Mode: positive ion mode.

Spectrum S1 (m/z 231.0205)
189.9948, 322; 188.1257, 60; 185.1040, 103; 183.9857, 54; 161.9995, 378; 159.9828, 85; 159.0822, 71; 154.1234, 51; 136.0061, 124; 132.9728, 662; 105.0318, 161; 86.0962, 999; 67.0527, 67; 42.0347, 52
Fragments with one fitting formula: 42.0347 C2H4N+. No confident formula. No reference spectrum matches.

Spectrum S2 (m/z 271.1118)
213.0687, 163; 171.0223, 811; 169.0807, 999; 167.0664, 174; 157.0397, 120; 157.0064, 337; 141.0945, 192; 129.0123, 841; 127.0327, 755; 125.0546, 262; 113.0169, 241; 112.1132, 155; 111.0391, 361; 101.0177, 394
Mass differences fit C6H10O4 to 125.0546. No confident formula. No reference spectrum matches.

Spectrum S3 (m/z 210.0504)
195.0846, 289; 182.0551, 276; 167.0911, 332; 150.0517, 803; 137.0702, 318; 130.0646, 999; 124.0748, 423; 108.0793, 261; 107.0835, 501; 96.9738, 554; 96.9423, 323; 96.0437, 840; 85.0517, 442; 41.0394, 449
Mass differences fit CO to 182.0551. Fragments with one fitting formula: 130.0646 C9H8N+, 41.0394 C3H5+. Often a marker: 130.0646 (indole methylene); isomers are possible. No confident formula. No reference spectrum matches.

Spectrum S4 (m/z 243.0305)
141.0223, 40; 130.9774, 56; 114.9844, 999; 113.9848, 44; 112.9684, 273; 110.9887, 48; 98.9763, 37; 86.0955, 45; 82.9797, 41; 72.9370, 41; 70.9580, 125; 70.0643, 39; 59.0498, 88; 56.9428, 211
Reads as inorganic or metal-containing ion. Estimated probability 0.80.

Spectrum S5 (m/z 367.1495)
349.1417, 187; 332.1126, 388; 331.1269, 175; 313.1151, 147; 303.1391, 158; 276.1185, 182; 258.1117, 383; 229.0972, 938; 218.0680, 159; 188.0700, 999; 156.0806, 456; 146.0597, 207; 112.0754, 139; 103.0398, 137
Likely 1-beta-D-Glucopyranosyl-L-tryptophan, NC(Cc1cn(C2OC(CO)C(O)C(O)C2O)c2ccccc12)C(=O)O or a close isomer (C17H22N2O7, [M+H]+). Estimated probability 0.80.
Fragment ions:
  103.0398 = C4H7O3+
  112.0754 = C6H10NO+
  146.0597 = C9H8NO+
  156.0806 = C11H10N+
  188.0700 = C11H10NO2+
  218.0680 = C11H10N2O3+•
  229.0972 = C13H13N2O2+
  258.1117 = C15H16NO3+
  331.1269 = C17H19N2O5+ (2 H2O lost)
  332.1126 = C17H18NO6+ (H2O + NH3 lost)
Ranked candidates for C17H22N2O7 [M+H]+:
  Tryptophan 2-C-mannoside, NC(Cc1c(C2OC(CO)C(O)C(O)C2O)[nH]c2ccccc12)C(=O)O (30%)
  1-beta-D-Glucopyranosyl-L-tryptophan, NC(Cc1cn(C2OC(CO)C(O)C(O)C2O)c2ccccc12)C(=O)O (22%)
  O=C(O)C1Cc2c([nH]c3ccccc23)C(C(O)C(O)C(O)C(O)CO)N1 (3%)
  none of these (45%)

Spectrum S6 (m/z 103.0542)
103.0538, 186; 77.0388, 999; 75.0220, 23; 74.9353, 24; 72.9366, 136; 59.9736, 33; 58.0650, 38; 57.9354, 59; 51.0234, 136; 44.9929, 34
Tentative composition C8H7+. Estimated probability 0.81.
Fragment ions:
  51.0234 = C4H3+ (C4H4 lost)
  77.0388 = C6H5+ (C2H2 lost)
  103.0538 = C8H7+ precursor

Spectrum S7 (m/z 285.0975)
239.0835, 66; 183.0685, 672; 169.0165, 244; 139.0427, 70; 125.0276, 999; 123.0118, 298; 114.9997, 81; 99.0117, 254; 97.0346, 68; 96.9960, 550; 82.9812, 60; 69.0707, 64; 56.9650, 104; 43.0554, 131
Reads as calcium adduct ion (CaC10H19N3O4+). Estimated probability 0.79.

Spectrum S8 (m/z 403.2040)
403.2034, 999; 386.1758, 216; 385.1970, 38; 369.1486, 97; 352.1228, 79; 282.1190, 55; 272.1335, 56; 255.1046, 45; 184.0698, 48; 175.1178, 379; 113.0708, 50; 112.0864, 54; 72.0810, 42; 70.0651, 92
Tentatively Asn-Asn-Arg, NC(=O)CC(N)C(=O)NC(CC(N)=O)C(=O)NC(CCCN=C(N)N)C(=O)O or a related isomer (C14H26N8O6, [M+H]+). Estimated probability 0.56.
Fragment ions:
  70.0651 = C4H8N+
  72.0810 = C4H10N+
  112.0864 = C5H10N3+
  113.0708 = C5H9N2O+
  175.1178 = C6H15N4O2+
  272.1335 = C10H18N5O4+
  282.1190 = C11H16N5O4+
  386.1758 = C14H24N7O6+ (NH3 lost)
  403.2034 = C14H27N8O6+ precursor
Ranked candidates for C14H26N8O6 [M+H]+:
  Asn-Asn-Arg, NC(=O)CC(N)C(=O)NC(CC(N)=O)C(=O)NC(CCCN=C(N)N)C(=O)O (56%)
  none of these (44%)

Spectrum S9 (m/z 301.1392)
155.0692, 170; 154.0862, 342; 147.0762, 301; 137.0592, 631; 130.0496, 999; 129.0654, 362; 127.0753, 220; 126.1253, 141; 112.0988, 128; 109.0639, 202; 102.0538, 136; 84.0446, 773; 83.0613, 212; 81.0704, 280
Ion C13H21N2O6+, likely [M+H]+ of C13H20N2O6; structure open. Estimated probability 0.72.
Fragment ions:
  81.0704 = C6H9+
  83.0613 = C4H7N2+
  84.0446 = C4H6NO+
  102.0538 = C4H8NO2+
  109.0639 = C7H9O+
  127.0753 = C7H11O2+
  129.0654 = C5H9N2O2+
  130.0496 = C5H8NO3+
  137.0592 = C8H9O2+
  147.0762 = C5H11N2O3+
  154.0862 = C8H12NO2+
  155.0692 = C8H11O3+

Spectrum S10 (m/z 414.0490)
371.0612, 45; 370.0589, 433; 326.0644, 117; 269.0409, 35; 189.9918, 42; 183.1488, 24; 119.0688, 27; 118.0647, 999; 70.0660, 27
Mass differences fit CO2 to 370.0589. Fragments with one fitting formula: 118.0647 C8H8N+. Tentative formulas, best first: C19H13ClN3O6+ (81% of fragment height). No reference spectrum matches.

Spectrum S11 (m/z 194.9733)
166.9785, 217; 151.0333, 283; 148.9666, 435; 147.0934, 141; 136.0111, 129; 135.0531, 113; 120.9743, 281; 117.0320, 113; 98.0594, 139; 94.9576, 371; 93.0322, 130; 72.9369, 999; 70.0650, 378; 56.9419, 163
Mass differences fit CO to 166.9785, CH2O2 to 148.9666. No confident formula. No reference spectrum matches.

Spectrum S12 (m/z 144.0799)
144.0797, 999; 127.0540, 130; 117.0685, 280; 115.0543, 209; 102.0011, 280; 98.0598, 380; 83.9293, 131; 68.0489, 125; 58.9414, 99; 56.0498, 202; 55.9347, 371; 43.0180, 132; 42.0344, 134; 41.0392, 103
The ion is C10H10N+. A better scan would help confirm this.

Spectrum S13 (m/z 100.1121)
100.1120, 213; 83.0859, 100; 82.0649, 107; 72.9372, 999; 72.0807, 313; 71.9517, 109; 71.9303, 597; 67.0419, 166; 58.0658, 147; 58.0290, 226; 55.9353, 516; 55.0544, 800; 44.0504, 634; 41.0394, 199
Ion C6H14N+, likely [M+H]+ of C6H13N; structure open. Some main peaks are unassigned, so the spectrum may be mixed.

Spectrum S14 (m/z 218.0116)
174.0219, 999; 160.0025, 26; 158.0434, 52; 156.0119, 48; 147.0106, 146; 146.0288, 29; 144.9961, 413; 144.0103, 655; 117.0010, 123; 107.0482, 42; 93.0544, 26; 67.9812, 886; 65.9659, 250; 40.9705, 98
Reads as calcium adduct ion (CaC9H8NO3+). Estimated probability 0.80.

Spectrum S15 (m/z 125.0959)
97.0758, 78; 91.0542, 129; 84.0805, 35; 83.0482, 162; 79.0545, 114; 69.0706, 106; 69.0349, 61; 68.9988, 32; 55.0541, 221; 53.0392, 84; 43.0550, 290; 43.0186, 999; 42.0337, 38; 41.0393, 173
Ion C8H13O+, likely [M+H]+ of C8H12O; structure open. Estimated probability 0.79.
Fragment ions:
  41.0393 = C3H5+ (C5H8O lost)
  43.0186 = C2H3O+ (C6H10 lost)
  43.0550 = C3H7+ (C5H6O lost)
  53.0392 = C4H5+ (C4H8O lost)
  55.0541 = C4H7+ (C4H6O lost)
  69.0706 = C5H9+ (C3H4O lost)
  79.0545 = C6H7+ (C2H6O lost)
  83.0482 = C5H7O+ (C3H6 lost)
  91.0542 = C7H7+ (CH6O lost)
Ranked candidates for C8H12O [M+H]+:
  6-Methyl-3,5-heptadien-2-one, CC(=O)C=CC=C(C)C (24%)
  3-methylhepta-3,5-dien-2-one, CC=CC=C(C)C(C)=O (12%)
  1-(4-methylcyclopenten-1-yl)ethanone, CC(=O)C1=CCC(C)C1 (9%)
  4-methylhepta-3,5-dien-2-one, CC=CC(C)=CC(C)=O (9%)
  5-methylhepta-3,5-dien-2-one, CC=C(C)C=CC(C)=O (5%)
  none of these (41%)

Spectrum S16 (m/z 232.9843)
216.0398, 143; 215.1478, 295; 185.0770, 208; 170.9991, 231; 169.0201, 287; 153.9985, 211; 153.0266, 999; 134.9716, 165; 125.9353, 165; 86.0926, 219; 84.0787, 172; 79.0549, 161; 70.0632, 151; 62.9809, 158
Mass differences fit SO3 to 153.0266. No confident formula. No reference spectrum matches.

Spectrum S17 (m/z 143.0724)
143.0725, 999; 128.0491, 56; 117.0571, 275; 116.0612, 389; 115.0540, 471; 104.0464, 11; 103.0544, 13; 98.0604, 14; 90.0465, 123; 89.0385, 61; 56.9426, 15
Mass differences fit HCN to 116.0612. Fragments with one fitting formula: 128.0491 C9H6N+, 115.0540 C9H7+, 89.0385 C7H5+. No confident formula. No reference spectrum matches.

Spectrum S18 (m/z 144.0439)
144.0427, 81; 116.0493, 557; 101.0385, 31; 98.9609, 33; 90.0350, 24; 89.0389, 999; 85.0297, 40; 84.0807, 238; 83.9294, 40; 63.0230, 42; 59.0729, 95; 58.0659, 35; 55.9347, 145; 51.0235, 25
Ion C9H6NO+, likely [M+H]+ of C9H5NO; structure open. Estimated probability 0.84.
Fragment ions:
  63.0230 = C5H3+ (C4H3NO lost)
  89.0389 = C7H5+ (C2HNO lost)
  116.0493 = C8H6N+ (CO lost)
  144.0427 = C9H6NO+ precursor

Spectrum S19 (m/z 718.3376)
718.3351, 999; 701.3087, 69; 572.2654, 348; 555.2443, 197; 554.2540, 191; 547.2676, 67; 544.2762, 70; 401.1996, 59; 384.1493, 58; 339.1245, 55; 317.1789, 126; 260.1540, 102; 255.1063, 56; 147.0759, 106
Tentative composition C31H49N7NaO11+. A better scan would help confirm this. Estimated probability 0.75.
Fragment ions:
  147.0759 = C5H11N2O3+
  701.3087 = C31H46N6NaO11+ (NH3 lost)
  718.3351 = C31H49N7NaO11+ precursor

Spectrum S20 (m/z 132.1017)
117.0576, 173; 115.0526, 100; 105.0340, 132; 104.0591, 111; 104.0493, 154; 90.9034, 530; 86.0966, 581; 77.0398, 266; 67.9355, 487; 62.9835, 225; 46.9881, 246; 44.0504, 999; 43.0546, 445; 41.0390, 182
Likely Leucine, CC(C)CC(N)C(=O)O or a close isomer (C6H13NO2, [M+H]+).

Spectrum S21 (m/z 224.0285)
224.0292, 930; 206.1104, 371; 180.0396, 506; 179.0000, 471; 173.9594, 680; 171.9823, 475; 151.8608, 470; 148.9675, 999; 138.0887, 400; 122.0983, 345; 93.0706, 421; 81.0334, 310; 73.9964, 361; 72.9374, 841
Mass differences fit CO2 to 180.0396. No confident formula. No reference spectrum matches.

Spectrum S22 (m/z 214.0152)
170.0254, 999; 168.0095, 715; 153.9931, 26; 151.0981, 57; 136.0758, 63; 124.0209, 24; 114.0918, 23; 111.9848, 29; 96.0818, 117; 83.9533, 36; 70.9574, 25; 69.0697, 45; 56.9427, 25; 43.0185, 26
Mass differences fit CO2 to 170.0254, CH2O2 to 168.0095. No confident formula. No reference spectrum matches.

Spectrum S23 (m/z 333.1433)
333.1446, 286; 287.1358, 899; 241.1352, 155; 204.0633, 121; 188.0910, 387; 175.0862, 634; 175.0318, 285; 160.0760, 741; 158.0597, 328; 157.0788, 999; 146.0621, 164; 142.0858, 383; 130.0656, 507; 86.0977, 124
Ion C17H21N2O5+, likely [M+H]+ of C17H20N2O5; structure open. Estimated probability 0.74.
Fragment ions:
  130.0656 = C9H8N+
  142.0858 = C7H12NO2+
  158.0597 = C10H8NO+
  160.0760 = C10H10NO+
  175.0862 = C10H11N2O+
  188.0910 = C8H14NO4+
  333.1446 = C17H21N2O5+ precursor
Ranked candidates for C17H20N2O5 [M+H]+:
  CC(C)CC1(C(=O)O)NC(C(=O)O)CC12C(=O)Nc1ccccc12 (in silico) (12%)
  none of these (88%)

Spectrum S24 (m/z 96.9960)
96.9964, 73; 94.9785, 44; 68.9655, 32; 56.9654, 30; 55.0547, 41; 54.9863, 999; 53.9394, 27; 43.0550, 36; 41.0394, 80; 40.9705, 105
Reads as inorganic or metal-containing ion. Estimated probability 0.80.

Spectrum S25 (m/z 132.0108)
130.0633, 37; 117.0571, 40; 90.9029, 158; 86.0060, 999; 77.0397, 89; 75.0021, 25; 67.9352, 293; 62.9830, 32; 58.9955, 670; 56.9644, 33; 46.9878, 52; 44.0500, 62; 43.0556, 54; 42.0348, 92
Ion C4H6NO2S+, likely [M+H]+ of C4H5NO2S; structure open. Estimated probability 0.87.
Fragment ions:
  42.0348 = C2H4N+ (C2H2O2S lost)
  44.0500 = C2H6N+ (C2O2S lost)
  58.9955 = C2H3S+ (C2H3NO2 lost)
  86.0060 = C3H4NS+ (CH2O2 lost)

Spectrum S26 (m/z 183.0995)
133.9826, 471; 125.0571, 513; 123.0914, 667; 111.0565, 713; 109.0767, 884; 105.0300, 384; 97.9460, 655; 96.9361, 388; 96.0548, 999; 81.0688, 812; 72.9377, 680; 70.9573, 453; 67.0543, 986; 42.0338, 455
Fragments with one fitting formula: 123.0914 C7H11N2+, 109.0767 C6H9N2+. Tentative formulas, best first: C6H11N6O+ (48% of fragment height). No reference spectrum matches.

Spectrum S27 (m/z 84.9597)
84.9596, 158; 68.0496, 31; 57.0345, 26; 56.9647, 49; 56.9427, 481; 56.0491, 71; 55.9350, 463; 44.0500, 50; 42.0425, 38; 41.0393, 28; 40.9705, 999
Reads as inorganic or metal-containing ion. Estimated probability 0.80.

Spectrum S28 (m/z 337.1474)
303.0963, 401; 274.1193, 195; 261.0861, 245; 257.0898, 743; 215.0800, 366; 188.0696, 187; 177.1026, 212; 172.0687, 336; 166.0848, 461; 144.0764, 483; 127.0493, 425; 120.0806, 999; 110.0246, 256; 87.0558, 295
Likely Asn-Gly-Phe, NC(=O)CC(N)C(=O)NCC(=O)NC(Cc1ccccc1)C(=O)O or a close isomer (C15H20N4O5, [M+H]+). Estimated probability 0.72.
Fragment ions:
  87.0558 = C3H7N2O+
  110.0246 = C5H4NO2+
  120.0806 = C8H10N+
  127.0493 = C5H7N2O2+
  144.0764 = C5H10N3O2+
  177.1026 = C10H13N2O+
  188.0696 = C11H10NO2+
  215.0800 = C12H11N2O2+
  257.0898 = C14H13N2O3+ (CH8N2O2 lost)
  261.0861 = C13H13N2O4+ (C2H8N2O lost)
  274.1193 = C14H16N3O3+ (CH5NO2 lost)
Ranked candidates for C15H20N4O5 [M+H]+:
  Asn-Gly-Phe, NC(=O)CC(N)C(=O)NCC(=O)NC(Cc1ccccc1)C(=O)O (72%)
  none of these (28%)

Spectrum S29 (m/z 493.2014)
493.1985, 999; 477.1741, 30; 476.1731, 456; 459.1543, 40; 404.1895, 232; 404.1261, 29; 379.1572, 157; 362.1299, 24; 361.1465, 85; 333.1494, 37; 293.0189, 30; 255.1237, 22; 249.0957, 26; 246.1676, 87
Mass differences fit NH3 to 476.1731. Tentative formulas, best first: C24H33N2O7S+ (83% of fragment height). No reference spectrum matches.

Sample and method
Sample origin: Homo sapiens
Acquired on: 6545 Q-TOF LC/MS
Data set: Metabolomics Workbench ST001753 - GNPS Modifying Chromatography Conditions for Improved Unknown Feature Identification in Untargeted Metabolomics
